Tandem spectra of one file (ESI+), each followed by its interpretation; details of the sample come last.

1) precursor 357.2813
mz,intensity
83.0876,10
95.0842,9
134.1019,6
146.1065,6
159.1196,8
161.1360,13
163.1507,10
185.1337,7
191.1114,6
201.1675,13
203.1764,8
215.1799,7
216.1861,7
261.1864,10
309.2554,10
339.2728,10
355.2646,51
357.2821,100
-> Best ion formula, uncertain: C24H37O2+. Retention time: 6.4 min.

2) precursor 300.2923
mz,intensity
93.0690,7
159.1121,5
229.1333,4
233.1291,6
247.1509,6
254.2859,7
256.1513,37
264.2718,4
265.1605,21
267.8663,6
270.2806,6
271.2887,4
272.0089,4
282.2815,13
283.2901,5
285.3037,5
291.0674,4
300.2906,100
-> Best ion formula, uncertain: C18H38NO2+. Retention time: 6.7 min.

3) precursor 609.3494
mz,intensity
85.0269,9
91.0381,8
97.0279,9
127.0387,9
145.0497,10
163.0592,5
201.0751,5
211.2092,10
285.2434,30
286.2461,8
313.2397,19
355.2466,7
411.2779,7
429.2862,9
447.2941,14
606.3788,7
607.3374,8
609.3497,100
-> Best ion formula, uncertain: C29H53O13+. Retention time: 6.8 min.
Peak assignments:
  m/z 609.3497 C29H53O13+ precursor
  m/z 447.2941 C23H43O8+
  m/z 429.2862 C23H41O7+
  m/z 411.2779 C23H39O6+
  m/z 355.2466 C20H35O5+
  m/z 313.2397 C18H33O4+
  m/z 285.2434 C17H33O3+
  m/z 211.2092 C14H27O+
  m/z 201.0751 C9H13O5+
  m/z 163.0592 C6H11O5+
  m/z 145.0497 C6H9O4+
  m/z 127.0387 C6H7O3+
  m/z 97.0279 C5H5O2+
  m/z 91.0381 C3H7O3+

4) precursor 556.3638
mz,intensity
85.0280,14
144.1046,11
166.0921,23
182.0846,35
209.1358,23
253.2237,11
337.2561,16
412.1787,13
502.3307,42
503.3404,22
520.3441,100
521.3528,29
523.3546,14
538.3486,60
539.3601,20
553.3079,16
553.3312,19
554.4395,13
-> Best ion formula, uncertain: C33H50NO6+. Class: Steroids and steroid derivatives. This scan alone may not settle the call. Retention time: 6.4 min.
Peak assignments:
  m/z 520.3441 C33H46NO4+
  m/z 503.3404 C30H47O6+
  m/z 502.3307 C33H44NO3+
  m/z 337.2561 C24H33O+
  m/z 209.1358 C16H17+
  m/z 144.1046 C7H14NO2+
  m/z 85.0280 C4H5O2+
Possible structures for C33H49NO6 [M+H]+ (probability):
  Phe-CA, CC(CCC(=O)NC(Cc1ccccc1)C(=O)O)C1CCC2C3C(O)CC4CC(O)CCC4(C)C3CC(O)C12C 0.05
  CCOC(=O)c1ccc(NC(=O)CCC(C)C2CCC3C4C(O)CC5CC(O)CCC5(C)C4CC(O)C23C)cc1 0.05
  CCOC(=O)c1cccc(NC(=O)CCC(C)C2CCC3C4C(O)CC5CC(O)CCC5(C)C4CC(O)C23C)c1 0.04
  COC(=O)C(NC(=O)CCC(C)C1CCC2C3C(O)CC4CC(O)CCC4(C)C3CC(O)C12C)c1ccccc1 0.03
  something else 0.83

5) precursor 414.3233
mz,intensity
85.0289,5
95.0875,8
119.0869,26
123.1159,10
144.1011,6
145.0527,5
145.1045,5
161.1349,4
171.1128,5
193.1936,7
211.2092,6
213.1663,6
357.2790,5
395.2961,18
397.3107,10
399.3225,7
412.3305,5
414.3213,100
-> Best ion formula, uncertain: C23H44NO5+. This scan alone may not settle the call. Retention time: 6.7 min.

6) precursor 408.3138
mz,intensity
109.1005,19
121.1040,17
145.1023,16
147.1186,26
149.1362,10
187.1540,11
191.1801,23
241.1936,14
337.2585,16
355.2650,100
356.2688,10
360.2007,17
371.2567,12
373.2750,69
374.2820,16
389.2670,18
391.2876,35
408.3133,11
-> Ion C24H42NO4+, likely [M+NH4]+ of C24H38O4; structure open. Class: Steroids and steroid derivatives. Retention time: 6.5 min.
Peak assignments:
  m/z 408.3133 C24H42NO4+ precursor
  m/z 391.2876 C24H39O4+
  m/z 373.2750 C24H37O3+
  m/z 355.2650 C24H35O2+
  m/z 191.1801 C14H23+
  m/z 147.1186 C11H15+
  m/z 145.1023 C11H13+
  m/z 109.1005 C8H13+
Possible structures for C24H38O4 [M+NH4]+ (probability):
  3a,7k-chenodeoxy-cholic-acid, CC(CCC(=O)O)C1CCC2C3C(=O)CC4CC(O)CCC4(C)C3CCC12C 0.07
  12-Ketolithocholic acid, CC(CCC(=O)O)C1CCC2C3CCC4CC(O)CCC4(C)C3CC(=O)C12C 0.06
  7beta-Hydroxy-12-oxo-5beta-cholan-24-oic Acid, CC(CCC(=O)O)C1CCC2C3C(O)CC4CCCCC4(C)C3CC(=O)C12C 0.04
  something else 0.83

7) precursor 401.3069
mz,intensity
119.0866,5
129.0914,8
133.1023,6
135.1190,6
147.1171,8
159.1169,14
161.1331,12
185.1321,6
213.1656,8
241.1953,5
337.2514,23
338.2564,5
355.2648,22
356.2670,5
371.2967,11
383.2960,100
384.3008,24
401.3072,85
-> [M+H-2H2O]+ of C26H44O5; a weak lead is CCOC(=O)CCC(C)C1CCC2C3C(O)C(O)C4CC(O)CCC4(C)C3CCC12C or something close to it. Class: Steroids and steroid derivatives. Retention time: 6.6 min.
Peak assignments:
  m/z 401.3072 C26H41O3+ precursor
  m/z 383.2960 C26H39O2+
  m/z 371.2967 C25H39O2+
  m/z 355.2648 C24H35O2+
  m/z 337.2514 C24H33O+
  m/z 241.1953 C18H25+
  m/z 213.1656 C16H21+
  m/z 185.1321 C14H17+
  m/z 161.1331 C12H17+
  m/z 159.1169 C12H15+
  m/z 147.1171 C11H15+
  m/z 135.1190 C10H15+
  m/z 133.1023 C10H13+
  m/z 129.0914 C7H13O2+
  m/z 119.0866 C9H11+
Possible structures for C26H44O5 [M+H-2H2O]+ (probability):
  CCOC(=O)CCC(C)C1CCC2C3C(O)C(O)C4CC(O)CCC4(C)C3CCC12C 0.40
  something else 0.60

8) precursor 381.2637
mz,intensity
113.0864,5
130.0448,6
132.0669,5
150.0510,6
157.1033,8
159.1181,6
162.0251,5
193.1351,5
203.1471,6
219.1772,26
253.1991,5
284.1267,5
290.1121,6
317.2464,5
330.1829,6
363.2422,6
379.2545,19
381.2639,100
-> Best ion formula, uncertain: C22H37O5+. This scan alone may not settle the call. Retention time: 6.4 min.

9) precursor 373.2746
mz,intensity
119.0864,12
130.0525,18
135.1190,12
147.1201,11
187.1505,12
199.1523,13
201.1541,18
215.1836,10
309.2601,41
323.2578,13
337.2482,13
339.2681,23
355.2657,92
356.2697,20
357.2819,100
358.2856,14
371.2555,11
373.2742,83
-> The ion is C24H37O3+. Retention time: 6.4 min.

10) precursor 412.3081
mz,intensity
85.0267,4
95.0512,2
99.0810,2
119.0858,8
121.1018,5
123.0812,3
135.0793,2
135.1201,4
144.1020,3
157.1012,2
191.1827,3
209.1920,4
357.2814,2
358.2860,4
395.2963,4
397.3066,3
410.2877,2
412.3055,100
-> Best ion formula, uncertain: C23H42NO5+. Retention time: 6.5 min.

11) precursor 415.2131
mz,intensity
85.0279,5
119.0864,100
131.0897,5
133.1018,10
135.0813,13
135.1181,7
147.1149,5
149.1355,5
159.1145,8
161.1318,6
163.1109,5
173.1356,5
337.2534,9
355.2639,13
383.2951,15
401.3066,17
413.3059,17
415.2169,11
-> Best ion formula, uncertain: C24H31O6+. Retention time: 6.6 min.
Peak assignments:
  m/z 415.2169 C24H31O6+ precursor
  m/z 163.1109 C11H15O+
  m/z 161.1318 C12H17+
  m/z 135.1181 C10H15+
  m/z 135.0813 C9H11O+
  m/z 133.1018 C10H13+
  m/z 119.0864 C9H11+
  m/z 85.0279 C4H5O2+
Possible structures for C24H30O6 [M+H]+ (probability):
  Austinoneol, C=C1C2(C)CC3=C(C)C4(C=CC(=O)OC4(C)C)CCC3(C)C1(C(=O)OC)C(=O)C2O 0.19
  something else 0.81

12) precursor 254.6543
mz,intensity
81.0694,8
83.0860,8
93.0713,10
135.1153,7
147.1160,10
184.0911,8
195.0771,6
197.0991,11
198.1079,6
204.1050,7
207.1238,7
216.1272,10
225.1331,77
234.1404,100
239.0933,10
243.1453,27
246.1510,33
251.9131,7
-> Unassigned. Retention time: 6.9 min.

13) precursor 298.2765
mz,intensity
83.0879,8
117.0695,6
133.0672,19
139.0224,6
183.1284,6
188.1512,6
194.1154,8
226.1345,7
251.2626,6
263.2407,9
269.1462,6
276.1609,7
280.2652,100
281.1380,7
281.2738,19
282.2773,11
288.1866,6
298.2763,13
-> Best ion formula, uncertain: C18H36NO2+. Retention time: 6.5 min.
Peak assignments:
  m/z 298.2763 C18H36NO2+ precursor
  m/z 280.2652 C18H34NO+
  m/z 263.2407 C18H31O+
  m/z 117.0695 C9H9+
  m/z 83.0879 C6H11+

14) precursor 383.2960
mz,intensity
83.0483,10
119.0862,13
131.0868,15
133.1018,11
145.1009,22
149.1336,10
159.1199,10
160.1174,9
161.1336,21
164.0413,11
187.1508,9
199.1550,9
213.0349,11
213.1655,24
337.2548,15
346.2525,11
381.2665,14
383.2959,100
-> A weak lead: FA 26:7, C26H38O2, [M+H]+. Retention time: 6.6 min.

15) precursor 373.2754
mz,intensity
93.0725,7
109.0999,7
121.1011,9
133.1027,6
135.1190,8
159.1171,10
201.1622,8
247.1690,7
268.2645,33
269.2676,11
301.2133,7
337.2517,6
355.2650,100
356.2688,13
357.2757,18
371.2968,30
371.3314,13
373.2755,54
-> The ion is C24H37O3+. Retention time: 6.6 min.

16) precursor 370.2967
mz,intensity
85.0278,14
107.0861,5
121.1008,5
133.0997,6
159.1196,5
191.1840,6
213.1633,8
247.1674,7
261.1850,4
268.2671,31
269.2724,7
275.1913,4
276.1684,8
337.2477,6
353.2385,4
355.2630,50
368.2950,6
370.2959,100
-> The ion is C21H40NO4+. This scan alone may not settle the call. Retention time: 6.6 min.

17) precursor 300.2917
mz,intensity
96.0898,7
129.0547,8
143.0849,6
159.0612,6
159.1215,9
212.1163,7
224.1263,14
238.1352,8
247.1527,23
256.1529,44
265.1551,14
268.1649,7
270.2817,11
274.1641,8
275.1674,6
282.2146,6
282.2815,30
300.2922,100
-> Best ion formula, uncertain: C18H38NO2+. Retention time: 6.7 min.

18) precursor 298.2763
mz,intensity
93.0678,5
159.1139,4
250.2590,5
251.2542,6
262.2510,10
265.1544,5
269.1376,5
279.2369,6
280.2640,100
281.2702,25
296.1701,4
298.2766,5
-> Ion C18H36NO2+, likely [M+H]+ of C18H35NO2; structure open. This scan alone may not settle the call. Retention time: 6.5 min.
Peak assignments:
  m/z 298.2766 C18H36NO2+ precursor
  m/z 280.2640 C18H34NO+

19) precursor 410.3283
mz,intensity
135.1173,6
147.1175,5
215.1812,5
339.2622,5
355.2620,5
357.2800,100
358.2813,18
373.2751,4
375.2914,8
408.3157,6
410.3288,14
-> [M+NH4]+ of C24H40O4; probably ChenoDeoxyCholic acid, CC(CCC(=O)O)C1CCC2C3C(O)CC4CC(O)CCC4(C)C3CCC12C or a near isomer. Class: Steroids and steroid derivatives. Retention time: 6.9 min.
Peak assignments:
  m/z 410.3288 C24H44NO4+ precursor
  m/z 375.2914 C24H39O3+
  m/z 357.2800 C24H37O2+
  m/z 215.1812 C16H23+
  m/z 147.1175 C11H15+
  m/z 135.1173 C10H15+
Possible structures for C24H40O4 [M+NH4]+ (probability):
  Deoxycholic acid, CC(CCC(=O)O)C1CCC2C3CCC4CC(O)CCC4(C)C3CC(O)C12C 0.30
  ChenoDeoxyCholic acid, CC(CCC(=O)O)C1CCC2C3C(O)CC4CC(O)CCC4(C)C3CCC12C 0.09
  Hyodeoxycholic acid, CC(CCC(=O)O)C1CCC2C3CC(O)C4CC(O)CCC4(C)C3CCC12C 0.09
  CC(CCC(=O)O)C1CCC2C3CCC4CC(O)CCC4(C)C3C(O)CC12C 0.05
  something else 0.47

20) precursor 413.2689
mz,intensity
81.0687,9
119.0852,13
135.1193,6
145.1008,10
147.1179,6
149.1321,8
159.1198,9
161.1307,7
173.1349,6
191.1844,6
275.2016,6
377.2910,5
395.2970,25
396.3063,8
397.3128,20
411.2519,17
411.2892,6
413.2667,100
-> Best ion formula, uncertain: C24H38NaO4+. This scan alone may not settle the call. Retention time: 6.5 min.

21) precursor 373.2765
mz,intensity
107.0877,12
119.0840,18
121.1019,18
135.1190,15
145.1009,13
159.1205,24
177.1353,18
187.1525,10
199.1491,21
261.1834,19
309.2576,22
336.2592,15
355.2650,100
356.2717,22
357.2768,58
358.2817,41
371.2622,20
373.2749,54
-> Best ion formula, uncertain: C24H37O3+. Class: Steroids and steroid derivatives. Retention time: 6.5 min.
Peak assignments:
  m/z 373.2749 C24H37O3+ precursor
  m/z 355.2650 C24H35O2+
  m/z 309.2576 C23H33+
  m/z 261.1834 C17H25O2+
  m/z 199.1491 C15H19+
  m/z 145.1009 C11H13+
  m/z 135.1190 C10H15+
  m/z 121.1019 C9H13+
  m/z 107.0877 C8H11+

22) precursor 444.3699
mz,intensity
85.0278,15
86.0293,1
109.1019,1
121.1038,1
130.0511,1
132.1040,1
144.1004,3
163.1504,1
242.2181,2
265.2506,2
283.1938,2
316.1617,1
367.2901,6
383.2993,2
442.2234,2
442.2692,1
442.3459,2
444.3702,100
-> Ion C25H50NO5+, likely [M+H]+ of C25H49NO5; structure open. Class: Fatty Acyls. Retention time: 6.6 min.
Peak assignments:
  m/z 444.3702 C25H50NO5+ precursor
  m/z 367.2901 C22H39O4+
  m/z 163.1504 C12H19+
  m/z 132.1040 C6H14NO2+
  m/z 130.0511 C5H8NO3+
  m/z 121.1038 C9H13+
  m/z 109.1019 C8H13+
  m/z 85.0278 C4H5O2+

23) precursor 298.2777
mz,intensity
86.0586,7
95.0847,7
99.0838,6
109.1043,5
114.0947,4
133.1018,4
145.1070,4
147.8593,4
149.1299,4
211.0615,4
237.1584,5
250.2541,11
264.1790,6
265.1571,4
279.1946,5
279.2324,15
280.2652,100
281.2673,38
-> Best ion formula, uncertain: C18H36NO2+. Retention time: 6.4 min.
Peak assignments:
  m/z 280.2652 C18H34NO+
  m/z 250.2541 C17H32N+
  m/z 133.1018 C10H13+
  m/z 95.0847 C7H11+
  m/z 86.0586 C4H8NO+

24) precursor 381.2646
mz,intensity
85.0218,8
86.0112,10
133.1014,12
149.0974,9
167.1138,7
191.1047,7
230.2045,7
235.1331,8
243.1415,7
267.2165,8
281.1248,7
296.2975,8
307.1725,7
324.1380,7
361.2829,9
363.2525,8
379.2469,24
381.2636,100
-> Best ion formula, uncertain: C22H37O5+. Retention time: 6.5 min.

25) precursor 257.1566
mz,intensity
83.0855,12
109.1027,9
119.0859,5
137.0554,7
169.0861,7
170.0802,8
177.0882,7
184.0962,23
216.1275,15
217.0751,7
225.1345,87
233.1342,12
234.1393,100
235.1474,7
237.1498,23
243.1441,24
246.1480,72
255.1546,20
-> Losses from the precursor: HF to 237.1498. By mass alone: 109.1027 C8H13+, 83.0855 C6H11+. Retention time: 6.9 min.

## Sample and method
Organism: Mus musculus
Mass spectrometer: maXis
Preparation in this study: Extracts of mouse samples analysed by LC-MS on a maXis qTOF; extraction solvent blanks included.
Model: MUP-uPA
Genotype: Rag1 knockout
Title: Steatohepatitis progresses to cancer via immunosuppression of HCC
